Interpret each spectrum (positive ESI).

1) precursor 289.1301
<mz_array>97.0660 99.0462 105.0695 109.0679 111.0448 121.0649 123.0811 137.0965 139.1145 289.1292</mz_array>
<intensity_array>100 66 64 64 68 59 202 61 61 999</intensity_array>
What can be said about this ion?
Tentative formulas, best first: C13H21O7+ 0.65. The first would be C13H20O7 as [M+H]+. Assuming C13H21O7+: assigned ions: 123.0811 C8H11O+, 111.0448 C6H7O2+, 105.0695 C8H9+, 97.0660 C6H9O+. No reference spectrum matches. Eluted at 704 s.

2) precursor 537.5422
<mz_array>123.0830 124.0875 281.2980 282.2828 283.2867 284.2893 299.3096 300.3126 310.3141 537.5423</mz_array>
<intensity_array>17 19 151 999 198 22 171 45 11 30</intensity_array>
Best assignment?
Main product ions: 299.3096 C18H39N2O+, 282.2828 C18H36NO+, 281.2980 C18H37N2+. Tentatively N-[2-(hexadecanoylamino)ethyl]hexadecanamide, CCCCCCCCCCCCCCCC(=O)NCCNC(=O)CCCCCCCCCCCCCCC or a related isomer (C34H68N2O2, [M+H]+). Class: Fatty Acyls. (p = 0.68). Eluted at 706 s.
Candidates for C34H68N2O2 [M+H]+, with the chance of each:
  N-[2-(hexadecanoylamino)ethyl]hexadecanamide, CCCCCCCCCCCCCCCC(=O)NCCNC(=O)CCCCCCCCCCCCCCC (0.68)
  something else (0.32)

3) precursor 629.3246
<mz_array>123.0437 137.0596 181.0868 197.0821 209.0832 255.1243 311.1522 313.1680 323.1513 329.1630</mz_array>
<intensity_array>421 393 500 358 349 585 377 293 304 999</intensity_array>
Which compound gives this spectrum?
Formula: undetermined. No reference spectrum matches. Eluted at 718 s.

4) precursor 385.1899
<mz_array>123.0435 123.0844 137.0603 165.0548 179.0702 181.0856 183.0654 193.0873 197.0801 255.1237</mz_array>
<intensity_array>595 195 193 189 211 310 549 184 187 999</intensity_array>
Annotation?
Probably not a sample metabolite as such: calcium adduct ion, CaC17H33N2O3S+. (p = 0.59). Eluted at 720 s.

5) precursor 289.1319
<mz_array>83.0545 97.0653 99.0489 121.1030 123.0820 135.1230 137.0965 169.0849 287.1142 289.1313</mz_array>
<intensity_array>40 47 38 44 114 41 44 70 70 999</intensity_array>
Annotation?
[M+Na]+ of C12H18N4O3; best candidate, uncertain: 8-Methoxymethyl-3-isobutyl-1-methylxanthine, COCc1nc2c(=O)n(C)c(=O)n(CC(C)C)c2[nH]1. This scan alone may not settle the call. (p = 0.51). Eluted at 724 s.
Candidates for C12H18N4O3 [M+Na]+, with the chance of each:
  8-Methoxymethyl-3-isobutyl-1-methylxanthine, COCc1nc2c(=O)n(C)c(=O)n(CC(C)C)c2[nH]1 (0.51)
  something else (0.49)

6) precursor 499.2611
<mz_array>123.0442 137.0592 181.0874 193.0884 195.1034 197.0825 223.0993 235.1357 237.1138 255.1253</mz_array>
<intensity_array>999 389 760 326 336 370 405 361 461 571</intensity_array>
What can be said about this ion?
Formula: undetermined. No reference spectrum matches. Eluted at 729 s.

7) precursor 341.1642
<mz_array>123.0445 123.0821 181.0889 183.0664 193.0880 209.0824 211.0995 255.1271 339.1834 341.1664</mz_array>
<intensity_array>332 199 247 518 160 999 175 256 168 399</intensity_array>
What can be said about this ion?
Tentative formulas, best first: C18H21N4O3+ 0.28. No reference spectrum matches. Eluted at 731 s.

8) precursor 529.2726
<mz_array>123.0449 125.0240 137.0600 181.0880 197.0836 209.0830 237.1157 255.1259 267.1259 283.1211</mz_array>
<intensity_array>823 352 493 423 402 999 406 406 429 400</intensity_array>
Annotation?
Tentative formulas, best first: C23H45O11S+ 0.09. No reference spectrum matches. Eluted at 735 s.

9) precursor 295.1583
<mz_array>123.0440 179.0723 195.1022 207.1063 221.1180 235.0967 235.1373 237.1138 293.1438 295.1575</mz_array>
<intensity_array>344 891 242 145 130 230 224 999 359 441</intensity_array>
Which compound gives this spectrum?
Mass differences fit C2H4O2 to 235.1373. Formula: undetermined. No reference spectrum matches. Eluted at 739 s.

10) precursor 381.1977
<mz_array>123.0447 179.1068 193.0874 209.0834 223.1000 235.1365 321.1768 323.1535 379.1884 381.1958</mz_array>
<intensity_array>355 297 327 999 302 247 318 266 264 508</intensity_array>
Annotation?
Mass differences fit C2H4O2 to 321.1768, C6H10O4 to 235.1365. Formula: undetermined. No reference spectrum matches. Eluted at 743 s.

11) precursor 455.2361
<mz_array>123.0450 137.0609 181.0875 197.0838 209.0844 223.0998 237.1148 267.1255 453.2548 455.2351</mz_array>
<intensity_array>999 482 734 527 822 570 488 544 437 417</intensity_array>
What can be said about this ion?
Tentative formulas, best first: C29H31N2O3+ 0.12. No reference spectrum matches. Eluted at 745 s.

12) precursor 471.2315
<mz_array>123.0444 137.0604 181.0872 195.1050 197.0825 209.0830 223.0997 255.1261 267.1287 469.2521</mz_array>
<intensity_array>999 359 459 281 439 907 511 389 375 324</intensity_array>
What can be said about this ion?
Formula: undetermined. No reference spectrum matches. Eluted at 749 s.

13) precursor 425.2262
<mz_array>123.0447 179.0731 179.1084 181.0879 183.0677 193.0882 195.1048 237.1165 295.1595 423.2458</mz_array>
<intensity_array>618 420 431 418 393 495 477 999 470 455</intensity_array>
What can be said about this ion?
Formula: undetermined. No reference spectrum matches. Eluted at 760 s.

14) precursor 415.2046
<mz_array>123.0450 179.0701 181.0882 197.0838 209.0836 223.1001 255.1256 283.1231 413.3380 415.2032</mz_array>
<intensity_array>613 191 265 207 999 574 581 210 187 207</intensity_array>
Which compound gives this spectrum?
Formula: undetermined. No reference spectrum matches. Eluted at 762 s.

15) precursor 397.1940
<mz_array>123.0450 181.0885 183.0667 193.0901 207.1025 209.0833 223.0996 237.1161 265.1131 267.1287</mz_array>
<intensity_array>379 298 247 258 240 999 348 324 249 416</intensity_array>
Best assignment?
Probably not a sample metabolite as such: calcium adduct ion, CaC14H33N2O8+. (p = 0.69). Eluted at 774 s.

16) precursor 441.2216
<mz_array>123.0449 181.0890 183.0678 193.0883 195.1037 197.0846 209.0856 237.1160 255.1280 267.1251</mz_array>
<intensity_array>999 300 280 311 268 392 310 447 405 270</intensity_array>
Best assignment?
Formula: undetermined. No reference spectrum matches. Eluted at 776 s.

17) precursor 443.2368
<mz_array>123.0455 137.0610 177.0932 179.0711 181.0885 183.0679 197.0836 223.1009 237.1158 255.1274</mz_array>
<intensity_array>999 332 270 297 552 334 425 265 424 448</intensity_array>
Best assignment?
Tentative formulas, best first: C28H31N2O3+ 0.25. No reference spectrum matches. Eluted at 780 s.

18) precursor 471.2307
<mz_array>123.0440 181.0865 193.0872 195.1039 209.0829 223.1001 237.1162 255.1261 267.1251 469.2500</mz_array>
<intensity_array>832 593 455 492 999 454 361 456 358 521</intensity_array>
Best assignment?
Formula: undetermined. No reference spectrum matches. Eluted at 784 s.

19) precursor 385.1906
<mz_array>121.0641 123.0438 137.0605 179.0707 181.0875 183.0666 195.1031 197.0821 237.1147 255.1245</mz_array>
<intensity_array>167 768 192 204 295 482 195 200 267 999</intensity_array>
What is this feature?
Peaks explained: 255.1245 C13H19O5+, 183.0666 C9H11O4+, 181.0875 C10H13O3+, 179.0707 C10H11O3+. Tentative composition C17H30NaO8+. (p = 0.60). Eluted at 785 s.

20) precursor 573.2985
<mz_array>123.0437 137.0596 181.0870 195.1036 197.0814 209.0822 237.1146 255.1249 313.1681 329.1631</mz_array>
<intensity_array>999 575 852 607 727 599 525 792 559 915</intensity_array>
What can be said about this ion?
Tentative formulas, best first: C28H45O12+ 0.11. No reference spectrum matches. Eluted at 786 s.

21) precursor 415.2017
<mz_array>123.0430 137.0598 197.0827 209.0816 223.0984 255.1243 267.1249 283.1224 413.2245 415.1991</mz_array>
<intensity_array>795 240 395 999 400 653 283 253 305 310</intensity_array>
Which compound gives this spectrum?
Tentative formulas, best first: C21H27N4O5+ 0.13. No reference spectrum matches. Eluted at 786 s.

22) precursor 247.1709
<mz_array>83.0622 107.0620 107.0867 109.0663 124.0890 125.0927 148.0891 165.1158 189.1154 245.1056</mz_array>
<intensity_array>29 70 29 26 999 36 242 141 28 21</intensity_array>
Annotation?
Peaks explained: 148.0891 C8H10N3+, 124.0890 C6H10N3+. Tentative composition C12H19N6+. (p = 0.74). Eluted at 787 s.

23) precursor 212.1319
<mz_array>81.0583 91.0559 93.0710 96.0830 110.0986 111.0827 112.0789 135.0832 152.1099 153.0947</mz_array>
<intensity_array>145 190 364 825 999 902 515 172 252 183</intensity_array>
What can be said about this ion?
Mass differences fit C2H4O2 to 152.1099. The ion is C11H18NO3+. This scan alone may not settle the call. Some main peaks are unassigned, so the spectrum may be mixed. Eluted at 788 s.

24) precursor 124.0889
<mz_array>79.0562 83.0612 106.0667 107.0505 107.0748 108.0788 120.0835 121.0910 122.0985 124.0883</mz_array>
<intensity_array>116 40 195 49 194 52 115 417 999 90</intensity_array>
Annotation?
Tentative composition C6H10N3+. This scan alone may not settle the call. Some main peaks are unassigned, so the spectrum may be mixed. Eluted at 790 s.

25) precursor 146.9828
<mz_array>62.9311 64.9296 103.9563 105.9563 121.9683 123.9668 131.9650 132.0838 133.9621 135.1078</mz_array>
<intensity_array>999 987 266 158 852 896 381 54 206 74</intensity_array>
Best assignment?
Likely inorganic or metal-containing ion. (p = 0.80). Eluted at 790 s.

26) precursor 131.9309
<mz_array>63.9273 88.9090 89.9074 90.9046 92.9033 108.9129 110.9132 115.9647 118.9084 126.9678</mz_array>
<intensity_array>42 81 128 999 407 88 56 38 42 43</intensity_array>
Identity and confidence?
Likely inorganic or metal-containing ion. (p = 0.80). Eluted at 793 s.

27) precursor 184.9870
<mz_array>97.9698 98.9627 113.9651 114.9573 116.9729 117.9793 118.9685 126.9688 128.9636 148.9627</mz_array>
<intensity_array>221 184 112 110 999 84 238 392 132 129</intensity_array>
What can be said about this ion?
Likely inorganic or metal-containing ion. (p = 0.80). Eluted at 793 s.

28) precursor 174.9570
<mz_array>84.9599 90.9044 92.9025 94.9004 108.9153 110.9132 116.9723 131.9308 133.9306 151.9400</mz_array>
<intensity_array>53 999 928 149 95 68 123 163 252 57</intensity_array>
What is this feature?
Likely inorganic or metal-containing ion. (p = 0.80). Eluted at 794 s.

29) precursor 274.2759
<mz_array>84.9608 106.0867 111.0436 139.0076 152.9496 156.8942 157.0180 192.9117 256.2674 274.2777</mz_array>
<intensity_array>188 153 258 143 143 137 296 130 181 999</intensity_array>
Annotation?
Assigned ions: 256.2674 C16H34NO+, 106.0867 C4H12NO2+. Tentative composition C16H36NO2+. Eluted at 795 s.

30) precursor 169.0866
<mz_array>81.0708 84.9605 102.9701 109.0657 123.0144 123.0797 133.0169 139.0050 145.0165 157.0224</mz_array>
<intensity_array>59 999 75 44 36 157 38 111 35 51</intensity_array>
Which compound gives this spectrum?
Mass differences fit CH2O2 to 123.0797. Tentative composition C9H13O3+. The call may need more than this one scan. Some main peaks are unassigned, so the spectrum may be mixed. Eluted at 796 s.

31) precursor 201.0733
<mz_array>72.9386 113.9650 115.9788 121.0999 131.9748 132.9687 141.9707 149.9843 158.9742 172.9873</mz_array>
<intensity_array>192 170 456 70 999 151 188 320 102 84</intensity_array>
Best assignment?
Likely inorganic or metal-containing ion. (p = 0.80). Eluted at 800 s.

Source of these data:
Source: Homo sapiens
Acquired on: maXis
Study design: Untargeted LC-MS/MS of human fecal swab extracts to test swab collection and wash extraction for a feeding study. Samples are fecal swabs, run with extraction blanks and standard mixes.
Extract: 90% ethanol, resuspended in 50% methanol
Material: feces (swab extract)
Method: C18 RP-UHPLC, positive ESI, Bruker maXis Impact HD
Data set: feeding study
Accession: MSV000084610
